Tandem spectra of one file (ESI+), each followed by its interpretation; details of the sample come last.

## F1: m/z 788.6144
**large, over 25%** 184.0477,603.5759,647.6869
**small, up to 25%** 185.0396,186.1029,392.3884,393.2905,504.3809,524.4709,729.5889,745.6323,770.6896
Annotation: Tentative composition C44H87NO8P+. A better scan would help confirm this. It comes off at 3649 s.

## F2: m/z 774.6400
**large, over 25%** 184.0145 [C7H7NO3P+]
**small, up to 25%** 184.8599,385.2570,390.2470,510.4092,589.5566,633.6141 [C42H81O3+],731.5314,756.5717
Annotation: Likely the lipid PC O-36:1 (C44H88NO7P, [M+H]+). A better scan would help confirm this. Confidence 0.76. It comes off at 3614 s.

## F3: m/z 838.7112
**large, over 25%** 658.6877 [C45H88NO+],676.6879 [C49H88+•]
**small, up to 25%** 292.2860,384.3793,646.7081,653.6262,659.3781,660.7022 [C45H90NO+],677.3981,778.6468,779.6469,780.6564,820.7348
Annotation: C50H96NO8+; most likely C50H95NO8 as [M+H]+. No structure assigned. Likely class: Sphingolipids. A better scan would help confirm this. Confidence 0.91. It comes off at 3590 s.

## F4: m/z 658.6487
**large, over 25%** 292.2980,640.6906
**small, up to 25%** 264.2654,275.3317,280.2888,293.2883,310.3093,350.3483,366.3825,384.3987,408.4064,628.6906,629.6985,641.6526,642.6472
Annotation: Tentative composition C44H84NO2+. A better scan would help confirm this. Much of the strong signal is not assigned to this ion. It comes off at 3613 s.

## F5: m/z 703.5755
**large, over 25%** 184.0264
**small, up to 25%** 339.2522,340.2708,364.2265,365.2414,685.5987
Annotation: Ranked ion formulas (unconfirmed): C39H80N2O6P+, score 0.11. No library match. It comes off at 3635 s.

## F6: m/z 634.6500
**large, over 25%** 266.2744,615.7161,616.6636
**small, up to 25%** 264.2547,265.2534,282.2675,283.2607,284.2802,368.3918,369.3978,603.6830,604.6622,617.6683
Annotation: Reads as inorganic or metal-containing ion. Confidence 0.80. It comes off at 3647 s.

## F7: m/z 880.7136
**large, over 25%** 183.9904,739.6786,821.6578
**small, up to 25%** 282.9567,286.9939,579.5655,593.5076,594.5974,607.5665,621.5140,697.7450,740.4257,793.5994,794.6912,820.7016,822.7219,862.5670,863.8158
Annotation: Tentative composition C52H99NO7P+. A better scan would help confirm this. It comes off at 3638 s.

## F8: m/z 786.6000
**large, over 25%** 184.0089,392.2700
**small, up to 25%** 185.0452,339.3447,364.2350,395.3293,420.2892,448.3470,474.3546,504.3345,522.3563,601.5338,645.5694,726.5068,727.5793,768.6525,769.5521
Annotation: Tentative composition C44H85NO8P+. A better scan would help confirm this. It comes off at 3651 s.

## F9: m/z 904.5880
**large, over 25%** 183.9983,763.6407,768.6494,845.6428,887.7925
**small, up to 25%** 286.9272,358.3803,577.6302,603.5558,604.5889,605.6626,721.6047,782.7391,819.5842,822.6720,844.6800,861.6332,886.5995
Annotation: Tentative composition C47H87NO13P+. Much of the strong signal is not assigned to this ion. It comes off at 3662 s.

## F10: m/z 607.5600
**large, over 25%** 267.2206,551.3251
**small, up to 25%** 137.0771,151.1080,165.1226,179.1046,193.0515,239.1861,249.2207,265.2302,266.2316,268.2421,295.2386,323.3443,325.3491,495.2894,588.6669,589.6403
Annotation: Tentative composition C39H75O4+. A better scan would help confirm this. It comes off at 3609 s.

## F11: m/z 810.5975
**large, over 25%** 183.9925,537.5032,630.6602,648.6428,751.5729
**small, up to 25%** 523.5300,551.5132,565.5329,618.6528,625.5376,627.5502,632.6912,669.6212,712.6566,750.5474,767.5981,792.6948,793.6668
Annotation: Tentative composition C46H85NO8P+. It comes off at 3646 s.

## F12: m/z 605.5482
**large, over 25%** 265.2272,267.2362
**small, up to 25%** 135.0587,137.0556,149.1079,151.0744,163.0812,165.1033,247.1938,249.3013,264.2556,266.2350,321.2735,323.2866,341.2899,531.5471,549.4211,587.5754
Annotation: The ion is C39H73O4+. A better scan would help confirm this. It comes off at 3607 s.

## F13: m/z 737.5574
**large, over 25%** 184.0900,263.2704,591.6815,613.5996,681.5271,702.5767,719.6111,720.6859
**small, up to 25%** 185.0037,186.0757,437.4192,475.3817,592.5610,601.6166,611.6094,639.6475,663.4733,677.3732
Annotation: Tentative composition C42H78N2O6P+. A better scan would help confirm this. Much of the strong signal is not assigned to this ion. It comes off at 3595 s.

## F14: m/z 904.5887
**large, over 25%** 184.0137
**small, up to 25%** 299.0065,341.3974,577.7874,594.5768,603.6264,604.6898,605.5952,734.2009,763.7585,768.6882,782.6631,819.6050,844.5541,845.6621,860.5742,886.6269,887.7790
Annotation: Tentatively the lipid PI 38:4 (C47H83O13P, [M+NH4]+). Confidence 0.57. It comes off at 3597 s.

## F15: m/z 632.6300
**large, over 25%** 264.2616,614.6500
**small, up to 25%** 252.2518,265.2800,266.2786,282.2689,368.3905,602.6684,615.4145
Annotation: Tentative composition C42H82NO2+. Much of the strong signal is not assigned to this ion. It comes off at 3629 s.

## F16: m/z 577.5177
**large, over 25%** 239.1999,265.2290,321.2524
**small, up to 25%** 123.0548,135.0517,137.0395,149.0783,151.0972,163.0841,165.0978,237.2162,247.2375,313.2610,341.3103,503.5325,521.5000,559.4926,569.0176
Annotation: The ion is C37H69O4+. A better scan would help confirm this. It comes off at 3633 s.

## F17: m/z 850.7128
**large, over 25%** 551.4644 [C34H63O5+],575.5244 [C34H71O6+],579.4820 [C32H67O8+]
**small, up to 25%** 184.0359,553.4732,576.2156,577.4938,651.5244,703.6122,709.6440 [C48H85O3+],791.6541,792.6425,815.7805,832.4907,833.6675
Annotation: Tentative composition C51H96NO8+. It comes off at 3594 s.

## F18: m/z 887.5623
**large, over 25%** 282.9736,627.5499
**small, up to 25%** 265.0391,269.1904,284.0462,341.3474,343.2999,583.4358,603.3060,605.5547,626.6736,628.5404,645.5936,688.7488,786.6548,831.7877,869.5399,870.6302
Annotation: Likely the lipid PI 38:4 (C47H83O13P, [M+H]+). A better scan would help confirm this. Confidence 0.71. It comes off at 3619 s.

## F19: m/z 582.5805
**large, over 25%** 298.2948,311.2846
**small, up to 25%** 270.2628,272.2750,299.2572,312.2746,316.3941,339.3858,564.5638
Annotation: The ion is C37H76NO3+. A better scan would help confirm this. It comes off at 3598 s.

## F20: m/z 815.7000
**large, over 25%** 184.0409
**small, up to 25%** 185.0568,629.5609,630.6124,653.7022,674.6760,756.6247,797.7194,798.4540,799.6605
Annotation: Tentative composition C47H96N2O6P+. A better scan would help confirm this. It comes off at 3640 s.

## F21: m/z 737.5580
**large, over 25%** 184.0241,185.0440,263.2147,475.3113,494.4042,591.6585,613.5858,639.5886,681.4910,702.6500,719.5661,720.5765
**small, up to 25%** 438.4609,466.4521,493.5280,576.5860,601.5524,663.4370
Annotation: Tentative composition C42H78N2O6P+. A better scan would help confirm this. It comes off at 3655 s.

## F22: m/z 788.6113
**large, over 25%** 184.0229 [C7H6NO5+],603.5830 [C37H80O3P+],647.6551
**small, up to 25%** 185.0326,392.3197,393.2982 [C24H41O4+],394.2939 [C23H40NO4+],395.3324,396.3506,397.3686,421.3375,448.3586,449.3712,450.3629,524.3854,729.5413,769.7824,770.7111
Annotation: Tentative composition C44H87NO8P+. A better scan would help confirm this. Confidence 0.52. It comes off at 3585 s.

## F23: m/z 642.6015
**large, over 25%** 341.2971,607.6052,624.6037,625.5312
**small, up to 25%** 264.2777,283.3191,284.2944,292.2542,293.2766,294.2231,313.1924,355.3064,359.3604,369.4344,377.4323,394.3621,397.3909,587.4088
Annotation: Tentative composition C39H80NO5+. Much of the strong signal is not assigned to this ion. It comes off at 3615 s.

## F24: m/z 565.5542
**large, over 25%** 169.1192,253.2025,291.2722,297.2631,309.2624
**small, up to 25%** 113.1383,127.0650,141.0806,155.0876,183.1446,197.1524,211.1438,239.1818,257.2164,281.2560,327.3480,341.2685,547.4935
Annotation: Tentative composition C37H73O3+. This ion alone may not settle the call. Much of the strong signal is not assigned to this ion. It comes off at 3599 s.

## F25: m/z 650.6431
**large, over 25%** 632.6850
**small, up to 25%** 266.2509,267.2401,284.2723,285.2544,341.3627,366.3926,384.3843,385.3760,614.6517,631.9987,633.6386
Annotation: Tentative composition C42H84NO3+. It comes off at 3632 s.

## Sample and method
Sample origin: Homo sapiens
Acquired on: LTQ Orbitrap Velos
Preparation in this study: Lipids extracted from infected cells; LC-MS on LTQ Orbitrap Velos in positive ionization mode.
Sample: method: lipidomics, positive ionization, LTQ Orbitrap Velos; time: 12 h post-infection; material: cells; dose: MOI 5; strain: 2B4; treatment: icSARS-CoV infection
Project: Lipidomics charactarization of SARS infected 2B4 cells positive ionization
